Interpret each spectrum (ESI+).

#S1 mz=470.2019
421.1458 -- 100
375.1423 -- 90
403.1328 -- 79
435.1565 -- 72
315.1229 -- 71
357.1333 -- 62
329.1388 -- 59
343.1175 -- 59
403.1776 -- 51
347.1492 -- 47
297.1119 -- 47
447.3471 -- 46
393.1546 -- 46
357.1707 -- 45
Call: The ion is C22H32NO10+. Estimated probability 1.00. Retention 399 s.
Peak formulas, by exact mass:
329.1388 = C19H21O5+
343.1175 = C19H19O6+
347.1492 = C19H23O6+
357.1333 = C20H21O6+
357.1707 = C21H25O5+
393.1546 = C20H25O8+ loss of C2H7NO2

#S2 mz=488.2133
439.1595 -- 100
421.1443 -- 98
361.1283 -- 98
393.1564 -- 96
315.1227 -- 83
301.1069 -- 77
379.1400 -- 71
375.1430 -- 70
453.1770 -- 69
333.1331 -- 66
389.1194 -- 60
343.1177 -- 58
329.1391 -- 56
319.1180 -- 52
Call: Tentative composition C22H34NO11+. Retention 400 s.

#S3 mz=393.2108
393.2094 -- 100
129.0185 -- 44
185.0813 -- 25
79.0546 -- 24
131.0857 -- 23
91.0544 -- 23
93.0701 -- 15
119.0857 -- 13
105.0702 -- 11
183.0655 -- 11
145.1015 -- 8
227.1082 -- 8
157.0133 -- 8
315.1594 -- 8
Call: Low-mass fragments fit 157.0133 C6H5O5+, 145.1015 C11H13+, 131.0857 C10H11+, 129.0185 C5H5O4+, 119.0857 C9H11+, 105.0702 C8H9+, 93.0701 C7H9+, 91.0544 C7H7+, 79.0546 C6H7+. Possible markers: 91.0544 (benzyl or tropylium). Retention 405 s.

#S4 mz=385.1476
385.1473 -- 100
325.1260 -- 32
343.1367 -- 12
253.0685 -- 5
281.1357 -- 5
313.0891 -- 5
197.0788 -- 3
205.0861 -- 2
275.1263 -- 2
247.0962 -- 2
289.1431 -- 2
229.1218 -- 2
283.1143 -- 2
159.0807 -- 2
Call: Likely formula C16H26O9 ([M+Na]+, ion C16H26NaO9+). Estimated probability 0.89. Retention 410 s.
Peak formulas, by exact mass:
159.0807 = C11H11O+
197.0788 = C8H14NaO4+
205.0861 = C12H13O3+
229.1218 = C15H17O2+
247.0962 = C14H15O4+
253.0685 = C10H14NaO6+
275.1263 = C14H20NaO4+
281.1357 = C13H22NaO5+
313.0891 = C12H18NaO8+ loss of C4H8O
325.1260 = C14H22NaO7+ loss of C2H4O2
343.1367 = C14H24NaO8+ loss of C2H2O
385.1473 = C16H26NaO9+ (precursor)

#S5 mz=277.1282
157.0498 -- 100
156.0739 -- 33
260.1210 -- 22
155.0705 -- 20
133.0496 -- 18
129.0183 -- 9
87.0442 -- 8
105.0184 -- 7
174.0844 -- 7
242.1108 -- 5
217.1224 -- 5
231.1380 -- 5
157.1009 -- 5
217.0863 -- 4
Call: Tentative composition C12H21O7+. Another ion of the same compound would help confirm this. Estimated probability 0.70. Retention 411 s.
Peak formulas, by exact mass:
87.0442 = C4H7O2+
105.0184 = C3H5O4+
129.0183 = C5H5O4+
133.0496 = C5H9O4+
155.0705 = C8H11O3+
157.0498 = C7H9O4+

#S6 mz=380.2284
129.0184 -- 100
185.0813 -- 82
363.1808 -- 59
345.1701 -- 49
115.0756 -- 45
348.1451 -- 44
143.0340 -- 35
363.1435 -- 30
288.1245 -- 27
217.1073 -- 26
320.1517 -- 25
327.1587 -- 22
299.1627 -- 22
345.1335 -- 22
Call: Tentative composition C17H34NO8+. This scan alone may not settle the call. Much of the strong signal is not assigned to this ion. Retention 413 s.

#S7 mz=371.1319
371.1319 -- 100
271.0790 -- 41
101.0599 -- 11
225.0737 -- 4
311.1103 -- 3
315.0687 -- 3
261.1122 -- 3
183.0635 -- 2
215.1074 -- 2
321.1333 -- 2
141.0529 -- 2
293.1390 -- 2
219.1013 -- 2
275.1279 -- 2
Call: Likely formula C15H24O9 ([M+Na]+, ion C15H24NaO9+). Estimated probability 0.85. Retention 415 s.
Peak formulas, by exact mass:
101.0599 = C5H9O2+
141.0529 = C5H10NaO3+
183.0635 = C7H12NaO4+
215.1074 = C14H15O2+
219.1013 = C13H15O3+
225.0737 = C9H14NaO5+
271.0790 = C10H16NaO7+
311.1103 = C13H20NaO7+ loss of C2H4O2
315.0687 = C11H16NaO9+ loss of C4H8
371.1319 = C15H24NaO9+ (precursor)

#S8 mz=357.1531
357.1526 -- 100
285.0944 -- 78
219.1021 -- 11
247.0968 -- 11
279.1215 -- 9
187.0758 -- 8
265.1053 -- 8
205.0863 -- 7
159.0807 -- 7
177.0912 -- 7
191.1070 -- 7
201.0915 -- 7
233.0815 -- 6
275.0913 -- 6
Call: Likely formula C15H26O8 ([M+Na]+, ion C15H26NaO8+). Likely class: Carboxylic acids and derivatives. Another ion of the same compound would help confirm this. Estimated probability 0.82. Retention 419 s.
Peak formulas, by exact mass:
159.0807 = C11H11O+
177.0912 = C11H13O2+
187.0758 = C12H11O2+
191.1070 = C12H15O2+
201.0915 = C13H13O2+
205.0863 = C12H13O3+
219.1021 = C13H15O3+
233.0815 = C13H13O4+
247.0968 = C14H15O4+
265.1053 = C12H18NaO5+ loss of C3H8O3
279.1215 = C13H20NaO5+ loss of C2H6O3
285.0944 = C11H18NaO7+ loss of C4H8O
357.1526 = C15H26NaO8+ (precursor)

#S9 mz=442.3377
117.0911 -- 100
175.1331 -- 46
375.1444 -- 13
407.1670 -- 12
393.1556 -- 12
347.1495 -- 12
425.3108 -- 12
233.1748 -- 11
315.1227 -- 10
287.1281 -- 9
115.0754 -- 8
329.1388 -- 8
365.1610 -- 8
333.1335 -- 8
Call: Likely PPG (7), CC(O)COC(C)COC(C)COC(C)COC(C)COC(C)COC(C)CO or a close isomer (C21H44O8, [M+NH4]+). Likely class: Organooxygen compounds. Estimated probability 0.78. Retention 420 s.
Peak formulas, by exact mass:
115.0754 = C6H11O2+
117.0911 = C6H13O2+
175.1331 = C9H19O3+
233.1748 = C12H25O4+
425.3108 = C21H45O8+ loss of NH3
Possible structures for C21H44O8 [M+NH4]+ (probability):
PPG (7), CC(O)COC(C)COC(C)COC(C)COC(C)COC(C)COC(C)CO, p=0.16
something else, p=0.84

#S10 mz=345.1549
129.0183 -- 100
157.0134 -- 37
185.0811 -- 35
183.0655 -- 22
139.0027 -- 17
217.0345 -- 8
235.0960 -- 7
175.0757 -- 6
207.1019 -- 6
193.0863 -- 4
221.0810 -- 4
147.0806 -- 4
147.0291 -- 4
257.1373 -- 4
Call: Likely formula C16H24O8 ([M+H]+, ion C16H25O8+). Estimated probability 0.82. Retention 426 s.
Peak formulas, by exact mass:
129.0183 = C5H5O4+
147.0291 = C5H7O5+
147.0806 = C10H11O+
157.0134 = C6H5O5+
175.0757 = C11H11O2+
183.0655 = C9H11O4+
185.0811 = C9H13O4+
193.0863 = C11H13O3+
207.1019 = C12H15O3+
217.0345 = C8H9O7+
235.0960 = C13H15O4+

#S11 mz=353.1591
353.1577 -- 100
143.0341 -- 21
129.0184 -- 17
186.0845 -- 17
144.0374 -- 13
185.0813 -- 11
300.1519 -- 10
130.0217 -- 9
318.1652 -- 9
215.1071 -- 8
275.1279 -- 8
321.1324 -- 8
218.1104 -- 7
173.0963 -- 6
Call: Losses from the precursor: CH4O to 321.1324, C6H12O6 to 173.0963. Low-mass fragments fit 143.0341 C6H7O4+, 129.0184 C5H5O4+. Retention 428 s.

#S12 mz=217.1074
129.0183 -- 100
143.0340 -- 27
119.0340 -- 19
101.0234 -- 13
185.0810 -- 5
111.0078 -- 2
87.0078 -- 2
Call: Likely formula C10H16O5 ([M+H]+, ion C10H17O5+). Likely class: Keto acids and derivatives. Estimated probability 0.84. Retention 430 s.
Peak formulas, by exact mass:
101.0234 = C4H5O3+
119.0340 = C4H7O4+ loss of C6H10O
129.0183 = C5H5O4+ loss of C5H12O
143.0340 = C6H7O4+ loss of C4H10O
185.0810 = C9H13O4+ loss of CH4O

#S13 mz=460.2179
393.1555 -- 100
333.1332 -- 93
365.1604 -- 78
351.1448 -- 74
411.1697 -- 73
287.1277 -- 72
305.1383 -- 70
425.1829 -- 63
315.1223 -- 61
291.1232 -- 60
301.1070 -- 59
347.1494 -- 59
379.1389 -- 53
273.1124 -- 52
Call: Likely formula C21H30O10 ([M+NH4]+, ion C21H34NO10+). Estimated probability 0.88. Retention 431 s.
Peak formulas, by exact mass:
315.1223 = C18H19O5+
333.1332 = C18H21O6+
347.1494 = C19H23O6+
351.1448 = C18H23O7+
365.1604 = C19H25O7+ loss of C2H9NO3
379.1389 = C19H23O8+ loss of C2H11NO2
393.1555 = C20H25O8+ loss of CH9NO2

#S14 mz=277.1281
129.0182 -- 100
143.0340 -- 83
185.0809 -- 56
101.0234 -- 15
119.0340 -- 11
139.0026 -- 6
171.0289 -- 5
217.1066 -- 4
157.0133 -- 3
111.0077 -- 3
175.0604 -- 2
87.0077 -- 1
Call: [M+H]+ of C12H20O7; best candidate, uncertain: CCCCOC(=O)CC(O)(CC(=O)OC)C(=O)OC. Likely class: Carboxylic acids and derivatives. Estimated probability 0.50. Retention 432 s.
Peak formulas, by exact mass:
101.0234 = C4H5O3+
119.0340 = C4H7O4+
129.0182 = C5H5O4+
143.0340 = C6H7O4+
185.0809 = C9H13O4+ loss of C3H8O3
217.1066 = C10H17O5+ loss of C2H4O2
Possible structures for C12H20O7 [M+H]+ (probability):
CCCCOC(=O)CC(O)(CC(=O)OC)C(=O)OC, p=0.50
something else, p=0.50

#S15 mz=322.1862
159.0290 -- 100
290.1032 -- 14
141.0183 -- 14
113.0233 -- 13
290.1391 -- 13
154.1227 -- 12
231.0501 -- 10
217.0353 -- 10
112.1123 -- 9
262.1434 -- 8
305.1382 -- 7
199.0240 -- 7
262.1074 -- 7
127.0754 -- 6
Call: Tentative composition C14H28NO7+. Estimated probability 0.75. Retention 432 s.
Peak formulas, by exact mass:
113.0233 = C5H5O3+
127.0754 = C7H11O2+
141.0183 = C6H5O4+
154.1227 = C9H16NO+
159.0290 = C6H7O5+

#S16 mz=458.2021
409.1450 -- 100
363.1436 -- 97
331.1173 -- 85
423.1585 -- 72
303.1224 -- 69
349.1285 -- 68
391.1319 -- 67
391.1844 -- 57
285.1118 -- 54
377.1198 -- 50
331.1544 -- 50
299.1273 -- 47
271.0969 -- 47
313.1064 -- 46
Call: The ion is C21H32NO10+. Estimated probability 1.00. Retention 433 s.
Peak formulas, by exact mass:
299.1273 = C18H19O4+
313.1064 = C18H17O5+
331.1173 = C18H19O6+
331.1544 = C19H23O5+
349.1285 = C18H21O7+
363.1436 = C19H23O7+ loss of C2H9NO3
391.1844 = C17H29NO9+•

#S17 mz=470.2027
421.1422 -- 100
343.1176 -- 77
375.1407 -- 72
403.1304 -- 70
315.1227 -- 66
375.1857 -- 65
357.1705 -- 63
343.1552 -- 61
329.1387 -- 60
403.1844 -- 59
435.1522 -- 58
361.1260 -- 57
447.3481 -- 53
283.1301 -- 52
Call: The ion is C22H32NO10+. Retention 433 s.

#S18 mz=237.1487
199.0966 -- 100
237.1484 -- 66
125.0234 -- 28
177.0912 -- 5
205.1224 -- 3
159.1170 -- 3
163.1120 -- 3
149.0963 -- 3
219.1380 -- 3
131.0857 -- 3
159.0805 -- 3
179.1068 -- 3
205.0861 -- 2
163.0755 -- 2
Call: Likely formula C14H20O3 ([M+H]+, ion C14H21O3+). Much of the strong signal is not assigned to this ion. Retention 434 s.

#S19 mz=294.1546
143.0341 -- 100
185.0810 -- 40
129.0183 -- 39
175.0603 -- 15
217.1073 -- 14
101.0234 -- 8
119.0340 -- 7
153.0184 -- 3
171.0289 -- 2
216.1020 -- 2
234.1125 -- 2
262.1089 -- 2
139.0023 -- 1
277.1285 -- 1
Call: [M+NH4]+ of C12H20O7; best candidate, uncertain: CCCCOC(=O)CC(O)(CC(=O)OC)C(=O)OC. Likely class: Carboxylic acids and derivatives. Estimated probability 0.64. Retention 438 s.
Peak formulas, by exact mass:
101.0234 = C4H5O3+
119.0340 = C4H7O4+
129.0183 = C5H5O4+
143.0341 = C6H7O4+
175.0603 = C7H11O5+
185.0810 = C9H13O4+
217.1073 = C10H17O5+ loss of C2H7NO2
Possible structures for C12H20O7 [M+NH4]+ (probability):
CCCCOC(=O)CC(O)(CC(=O)OC)C(=O)OC, p=0.64
something else, p=0.36

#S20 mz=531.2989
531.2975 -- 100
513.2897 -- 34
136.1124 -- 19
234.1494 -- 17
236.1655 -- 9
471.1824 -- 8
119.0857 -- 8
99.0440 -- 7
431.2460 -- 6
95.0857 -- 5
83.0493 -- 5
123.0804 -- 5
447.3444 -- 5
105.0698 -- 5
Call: Losses from the precursor: H2O to 513.2897. Low-mass fragments fit 136.1124 C9H14N+, 123.0804 C8H11O+, 119.0857 C9H11+, 105.0698 C8H9+, 99.0440 C5H7O2+, 95.0857 C7H11+, 83.0493 C5H7O+. Ranked ion formulas (unconfirmed): C30H44ClN2O4+ (score 0.13, explains 91%). Retention 440 s.

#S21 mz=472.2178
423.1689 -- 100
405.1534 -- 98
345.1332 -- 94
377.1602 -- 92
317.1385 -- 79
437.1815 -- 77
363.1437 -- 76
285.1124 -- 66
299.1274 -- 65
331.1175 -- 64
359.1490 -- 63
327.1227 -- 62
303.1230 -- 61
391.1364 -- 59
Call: Likely formula C22H30O10 ([M+NH4]+, ion C22H34NO10+). Estimated probability 0.94. Retention 441 s.
Peak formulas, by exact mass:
327.1227 = C19H19O5+
345.1332 = C19H21O6+
359.1490 = C20H23O6+
363.1437 = C19H23O7+
377.1602 = C20H25O7+ loss of C2H9NO3
405.1534 = C21H25O8+ loss of CH9NO2
437.1815 = C22H29O9+ loss of H2O + NH3

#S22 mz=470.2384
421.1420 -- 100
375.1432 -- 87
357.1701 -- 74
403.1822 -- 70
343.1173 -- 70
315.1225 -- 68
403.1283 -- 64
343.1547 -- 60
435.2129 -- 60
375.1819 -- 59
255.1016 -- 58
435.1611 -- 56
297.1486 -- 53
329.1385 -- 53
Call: Likely formula C23H32O9 ([M+NH4]+, ion C23H36NO9+). Much of the strong signal is not assigned to this ion. Retention 442 s.

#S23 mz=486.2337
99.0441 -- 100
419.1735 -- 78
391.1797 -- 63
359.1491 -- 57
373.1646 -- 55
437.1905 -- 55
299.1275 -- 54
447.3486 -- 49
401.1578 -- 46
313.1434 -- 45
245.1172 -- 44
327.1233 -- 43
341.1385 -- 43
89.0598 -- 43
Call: Likely formula C23H32O10 ([M+NH4]+, ion C23H36NO10+). Retention 442 s.

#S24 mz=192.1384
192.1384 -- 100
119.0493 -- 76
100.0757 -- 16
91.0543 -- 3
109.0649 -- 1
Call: [M+H]+ of C12H17NO; best candidate, uncertain: DEET, CCN(CC)C(=O)c1cccc(C)c1. Likely class: Benzene and substituted derivatives. Estimated probability 0.69. Retention 443 s.
Peak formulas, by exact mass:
100.0757 = C5H10NO+ loss of C7H8
119.0493 = C8H7O+ loss of C4H11N
192.1384 = C12H18NO+ (precursor)
Possible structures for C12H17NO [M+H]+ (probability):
DEET, CCN(CC)C(=O)c1cccc(C)c1, p=0.69
something else, p=0.31

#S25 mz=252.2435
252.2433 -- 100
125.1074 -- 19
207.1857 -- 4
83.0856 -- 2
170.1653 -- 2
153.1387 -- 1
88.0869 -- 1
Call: [M+H]+ of C15H29N3; best candidate, uncertain: 2,3-dicyclohexyl-1,1-dimethylguanidine, CN(C)C(=NC1CCCCC1)NC1CCCCC1. Likely class: Organonitrogen compounds. Estimated probability 0.51. Retention 450 s.
Peak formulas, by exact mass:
83.0856 = C6H11+
125.1074 = C7H13N2+
153.1387 = C9H17N2+ loss of C6H13N
170.1653 = C9H20N3+ loss of C6H10
207.1857 = C13H23N2+ loss of C2H7N
252.2433 = C15H30N3+ (precursor)
Possible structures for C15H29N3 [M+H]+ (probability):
2,3-dicyclohexyl-1,1-dimethylguanidine, CN(C)C(=NC1CCCCC1)NC1CCCCC1, p=0.51
something else, p=0.49

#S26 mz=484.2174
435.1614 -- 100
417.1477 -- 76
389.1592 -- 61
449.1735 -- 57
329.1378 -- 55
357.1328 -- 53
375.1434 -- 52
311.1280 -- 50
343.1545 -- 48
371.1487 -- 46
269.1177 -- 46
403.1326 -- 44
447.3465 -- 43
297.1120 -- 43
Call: Likely formula C23H30O10 ([M+NH4]+, ion C23H34NO10+). Retention 452 s.

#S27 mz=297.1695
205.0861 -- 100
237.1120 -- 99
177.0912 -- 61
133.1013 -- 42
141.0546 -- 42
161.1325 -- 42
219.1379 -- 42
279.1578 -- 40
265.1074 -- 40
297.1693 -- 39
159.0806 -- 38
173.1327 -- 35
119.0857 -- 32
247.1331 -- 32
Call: Likely formula C16H24O5 ([M+H]+, ion C16H25O5+). Estimated probability 0.87. Retention 452 s.
Peak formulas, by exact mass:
119.0857 = C9H11+
133.1013 = C10H13+
141.0546 = C7H9O3+
159.0806 = C11H11O+
161.1325 = C12H17+
173.1327 = C13H17+
177.0912 = C11H13O2+
219.1379 = C14H19O2+ loss of C2H6O3
237.1120 = C13H17O4+ loss of C3H8O
247.1331 = C15H19O3+ loss of CH6O2
297.1693 = C16H25O5+ (precursor)

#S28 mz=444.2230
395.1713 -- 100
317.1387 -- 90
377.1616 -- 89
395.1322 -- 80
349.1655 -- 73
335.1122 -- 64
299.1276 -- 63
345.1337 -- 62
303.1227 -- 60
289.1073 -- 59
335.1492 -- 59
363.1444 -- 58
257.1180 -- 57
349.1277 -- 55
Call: Likely formula C21H30O9 ([M+NH4]+, ion C21H34NO9+). Retention 457 s.

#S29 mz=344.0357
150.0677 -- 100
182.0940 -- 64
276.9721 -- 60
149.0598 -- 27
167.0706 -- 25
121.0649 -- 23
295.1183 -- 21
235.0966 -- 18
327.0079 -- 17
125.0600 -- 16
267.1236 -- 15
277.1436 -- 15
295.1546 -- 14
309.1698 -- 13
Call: Losses from the precursor: NH3 to 327.0079. Low-mass fragments fit 125.0600 C7H9O2+, 121.0649 C8H9O+. Ranked ion formulas (unconfirmed): C14H15ClNO5S+ (score 0.31, explains 68%). Retention 458 s.

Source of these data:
Species named by the depositors: Coral reef
Setting: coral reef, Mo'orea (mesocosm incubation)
Material: seawater exudate (dissolved organic matter)
Dataset: IIN - Coral Reef Metabolites Moorea
Repository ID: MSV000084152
